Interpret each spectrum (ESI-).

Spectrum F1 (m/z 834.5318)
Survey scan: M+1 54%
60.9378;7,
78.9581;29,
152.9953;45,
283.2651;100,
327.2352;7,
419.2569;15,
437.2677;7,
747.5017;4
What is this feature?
C46H77NO10P-; most likely C46H78NO10P as [M-H]-. No structure assigned. A better scan would help confirm this. Confidence 0.93. RT 10.1 min.
Annotated peaks: 283.2651 C18H35O2-; 327.2352 C22H31O2-; 747.5017 C43H72O8P- (C3H5NO2 lost)

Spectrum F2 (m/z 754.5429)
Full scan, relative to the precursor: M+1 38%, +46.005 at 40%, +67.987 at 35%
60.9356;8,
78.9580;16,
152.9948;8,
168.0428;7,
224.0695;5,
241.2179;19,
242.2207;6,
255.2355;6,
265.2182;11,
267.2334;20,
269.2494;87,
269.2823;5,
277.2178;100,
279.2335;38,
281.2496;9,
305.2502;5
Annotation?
C42H77NO8P-; most likely C42H78NO8P as [M-H]-. No structure assigned. Confidence 0.94. RT 9.8 min.
Annotated peaks: 224.0695 C7H15NO5P-; 241.2179 C15H29O2-; 265.2182 C17H29O2-; 267.2334 C17H31O2-; 269.2494 C17H33O2-; 277.2178 C18H29O2-; 279.2335 C18H31O2-; 281.2496 C18H33O2-; 305.2502 C20H33O2-

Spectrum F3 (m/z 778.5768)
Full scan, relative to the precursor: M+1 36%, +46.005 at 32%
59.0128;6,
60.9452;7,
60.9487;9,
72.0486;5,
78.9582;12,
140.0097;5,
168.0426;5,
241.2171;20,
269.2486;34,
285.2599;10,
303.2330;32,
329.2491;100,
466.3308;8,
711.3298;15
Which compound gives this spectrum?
C45H81NO7P-; most likely C45H82NO7P as [M-H]-. No structure assigned. RT 10.4 min.

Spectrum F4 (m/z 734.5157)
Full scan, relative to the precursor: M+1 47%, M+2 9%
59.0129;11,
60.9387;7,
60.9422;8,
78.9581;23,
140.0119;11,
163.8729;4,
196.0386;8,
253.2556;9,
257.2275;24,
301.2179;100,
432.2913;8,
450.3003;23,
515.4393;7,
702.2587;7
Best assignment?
Ion formula probably C42H73NO7P-. RT 10.4 min.
Annotated peaks: 140.0119 C2H7NO4P-; 196.0386 C5H11NO5P-; 253.2556 C17H33O-; 301.2179 C20H29O2-; 432.2913 C22H43NO5P-; 450.3003 C22H45NO6P-

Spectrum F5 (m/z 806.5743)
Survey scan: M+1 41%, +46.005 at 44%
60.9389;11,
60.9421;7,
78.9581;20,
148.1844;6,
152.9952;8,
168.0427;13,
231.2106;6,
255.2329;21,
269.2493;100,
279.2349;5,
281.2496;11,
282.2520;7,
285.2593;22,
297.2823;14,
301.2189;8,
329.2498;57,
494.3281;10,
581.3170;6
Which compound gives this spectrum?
A weak lead: PC 34:1, C42H82NO8P, [M+HCOO]-. What was isolated is the M+2 isotope of that ion. Confidence 0.63. RT 10.5 min.

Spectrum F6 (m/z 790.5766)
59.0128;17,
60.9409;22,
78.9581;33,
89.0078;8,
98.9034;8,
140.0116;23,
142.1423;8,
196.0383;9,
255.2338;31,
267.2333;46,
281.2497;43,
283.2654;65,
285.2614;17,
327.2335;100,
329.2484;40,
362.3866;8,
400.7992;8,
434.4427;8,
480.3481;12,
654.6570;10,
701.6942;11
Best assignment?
A weak lead: PC O-38:6, C46H82NO7P, [M-H]-. Confidence 0.57. The spectrum may be mixed. RT 10.5 min.
Annotated peaks: 140.0116 C2H7NO4P-; 196.0383 C5H11NO5P-; 255.2338 C16H31O2-; 267.2333 C17H31O2-; 281.2497 C18H33O2-; 283.2654 C18H35O2-; 327.2335 C22H31O2-; 480.3481 C24H51NO6P-

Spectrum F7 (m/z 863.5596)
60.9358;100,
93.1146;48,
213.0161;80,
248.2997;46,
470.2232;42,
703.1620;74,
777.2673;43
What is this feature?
Ion formula probably C45H82O13P-. What was isolated is the M+2 isotope of that ion. The spectrum may be mixed. RT 10.2 min.

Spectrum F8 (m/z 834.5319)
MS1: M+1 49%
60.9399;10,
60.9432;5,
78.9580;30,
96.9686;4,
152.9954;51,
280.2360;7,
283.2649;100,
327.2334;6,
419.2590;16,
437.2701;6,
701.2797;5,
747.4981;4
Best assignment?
C46H77NO10P-; most likely C46H78NO10P as [M-H]-. No structure assigned. Class: Glycerophospholipids. A better scan would help confirm this. Confidence 0.93. RT 10.8 min.
Annotated peaks: 283.2649 C18H35O2-; 327.2334 C22H31O2-; 419.2590 C21H40O6P-; 747.4981 C43H72O8P- (C3H5NO2 lost)

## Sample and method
Source: Danio rerio
Instrument: Thermo Q Exactive HF-X Orbitrap
Method: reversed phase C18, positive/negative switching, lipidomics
Time: 4 weeks
Genotype: tango2 mutant
Material: muscle
Sample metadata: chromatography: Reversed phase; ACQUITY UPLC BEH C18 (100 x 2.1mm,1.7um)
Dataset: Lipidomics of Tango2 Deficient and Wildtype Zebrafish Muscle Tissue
